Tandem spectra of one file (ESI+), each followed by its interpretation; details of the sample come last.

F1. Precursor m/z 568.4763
M (5–30 %) | 69.0692 [C5H9+]; 87.0430 [C4H7O2+]; 97.1002 [C7H13+]; 99.1157 [C7H15+]; 103.0739 [C5H11O2+]; 117.0901 [C6H13O2+]; 125.1309 [C9H17+]; 131.1050 [C7H15O2+]; 147.1000 [C7H15O3+]; 177.1107; 329.3008; 488.3561
S (> 30 %) | 57.0693 [C4H9+]; 71.0849 [C5H11+]; 85.1004 [C6H13+]; 89.0589; 111.1161 [C8H15+]; 133.0849
ID: Likely formula C30H62O8 ([M+NH4]+, ion C30H66NO8+). Class: Organooxygen compounds. It comes off at 642 s.
Candidates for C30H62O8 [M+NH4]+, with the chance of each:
  CCCCCCCCCCCCCOCC(C)OCC(C)OCC(C)OCCOCCOCCOCCO (20%)
  CCCCCCCCCCCCCOCCOCCOCCOCCOCCOCCOCCOC(C)C (5%)
  none of these (75%)

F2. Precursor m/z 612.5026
M (5–30 %) | 87.0437 [C4H7O2+]; 113.1319 [C8H17+]; 131.1063 [C7H15O2+]; 147.1012 [C7H15O3+]; 191.1266 [C9H19O4+]; 532.3799
S (> 30 %) | 57.0694 [C4H9+]; 71.0849 [C5H11+]; 85.1005 [C6H13+]; 89.0591; 111.1163 [C8H15+]; 133.0850
ID: [M+NH4]+ of C32H66O9; a weak lead is CCCCCCCCCCCCCCCCOCCOCCOCCOCCOCCOCCOCCOCCO or something close to it. Class: Organooxygen compounds. It comes off at 640 s.
Candidates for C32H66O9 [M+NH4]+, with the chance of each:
  CCCCCCCCCCCCCOCC(C)OCC(C)OCC(C)OCCOCCOCCOCCOCCO (16%)
  CCCCCCCCCCCCCOCCOCCOCCOCCOCCOCCOCCOCCOC(C)C (10%)
  CCCCCCCCCCCCCCCCOCCOCCOCCOCCOCCOCCOCCOCCO (6%)
  none of these (68%)

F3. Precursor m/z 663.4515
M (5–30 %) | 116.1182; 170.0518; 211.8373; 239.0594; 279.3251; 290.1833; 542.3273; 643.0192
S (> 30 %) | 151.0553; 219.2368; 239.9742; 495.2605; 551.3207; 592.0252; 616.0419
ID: The ion is C42H64O4P+. A better scan would help confirm this. It comes off at 666 s.

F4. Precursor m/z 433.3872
W (≤ 5 %) | 58.0727; 103.0744; 112.1193; 127.1473
M (5–30 %) | 59.0485 [C3H7O+]; 69.0693 [C5H9+]; 72.0882; 83.0847 [C6H11+]; 86.1036; 97.1003 [C7H13+]; 99.1159 [C7H15+]; 111.1159 [C8H15+]; 113.1316 [C8H17+]; 117.0901 [C6H13O2+]; 125.1315 [C9H17+]
S (> 30 %) | 57.0693 [C4H9+]; 71.0848 [C5H11+]; 85.1004 [C6H13+]
ID: Likely formula C25H52O5 ([M+H]+, ion C25H53O5+). Class: Organooxygen compounds. It comes off at 666 s.
Candidates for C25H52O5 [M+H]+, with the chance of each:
  CCCCCCCCCCCCCOCC(C)OCC(C)OCC(C)OCC(C)O (in silico) (16%)
  none of these (84%)

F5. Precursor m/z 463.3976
M (5–30 %) | 56.8908; 89.9312; 97.1003 [C7H13+]; 185.0200; 283.1075; 355.2656; 413.7849
S (> 30 %) | 57.0696 [C4H9+]; 71.0848 [C5H11+]; 85.1004 [C6H13+]; 111.1160 [C8H15+]
ID: Ion formula probably C26H55O6+. It comes off at 647 s.
Candidates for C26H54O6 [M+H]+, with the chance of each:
  CC(C)CCCCCCCCCCCCCCCOCC(O)COCC(CO)(CO)CO (20%)
  4-decoxy-3-decylhexane-1,2,3,5,6-pentol, CCCCCCCCCCOC(C(O)CO)C(O)(CCCCCCCCCC)C(O)CO (5%)
  none of these (75%)

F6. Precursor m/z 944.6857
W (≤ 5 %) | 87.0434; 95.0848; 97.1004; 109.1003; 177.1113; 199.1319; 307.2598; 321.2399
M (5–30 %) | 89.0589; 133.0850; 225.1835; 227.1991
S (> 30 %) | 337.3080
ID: Fragments with one fitting formula: 133.0850 C6H13O3+, 89.0589 C4H9O2+. It comes off at 670 s.

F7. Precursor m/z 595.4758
M (5–30 %) | 69.0700 [C5H9+]; 101.0586 [C5H9O2+]; 115.0942; 126.0415; 146.8742; 164.9731; 198.0777; 446.4951; 534.2468
S (> 30 %) | 57.0699 [C4H9+]; 71.0849 [C5H11+]; 85.1003 [C6H13+]; 89.0592; 111.1163 [C8H15+]; 133.0854; 323.0839; 443.3312; 535.2574
ID: Ion formula probably C32H67O9+. It comes off at 642 s.

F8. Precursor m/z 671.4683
W (≤ 5 %) | 471.2891 [C23H44NaO8+]; 527.3531 [C27H52NaO8+ loss of C8H16O2]
S (> 30 %) | 671.4660 [C35H68NaO10+ precursor]
ID: Likely formula C35H68O10 ([M+Na]+, ion C35H68NaO10+). It comes off at 677 s.

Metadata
Source given for the study: environmental samples
Acquired on: LTQ Orbitrap Elite
Sample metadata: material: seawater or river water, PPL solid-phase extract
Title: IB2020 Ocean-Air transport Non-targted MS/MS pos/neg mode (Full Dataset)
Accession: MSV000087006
